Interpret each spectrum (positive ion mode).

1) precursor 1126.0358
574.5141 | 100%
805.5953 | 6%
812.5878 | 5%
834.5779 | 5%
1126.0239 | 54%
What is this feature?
Ion formula probably C70H138N2NaO6+. This ion alone may not settle the call. tR 7.2 min.

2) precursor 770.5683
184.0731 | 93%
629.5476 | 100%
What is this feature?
Ion formula probably C43H81NO8P+. (p = 0.85). tR 7.3 min.
Fragment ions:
184.0731 = C5H15NO4P+
629.5476 = C41H73O4+

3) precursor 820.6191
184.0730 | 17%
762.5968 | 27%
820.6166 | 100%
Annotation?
Probably PC O-40:6, C48H86NO7P, as [M+H]+. This scan alone may not settle the call. (p = 0.78). tR 7.3 min.
Fragment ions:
184.0730 = C5H15NO4P+
820.6166 = C48H87NO7P+ (precursor)

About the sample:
Sample origin: Homo sapiens
Run details: time: baseline; method: positive mode QTOF; material: serum; treatment: subcutaneous leptin; clinical group: fatty liver disease (NAFLD)
Study: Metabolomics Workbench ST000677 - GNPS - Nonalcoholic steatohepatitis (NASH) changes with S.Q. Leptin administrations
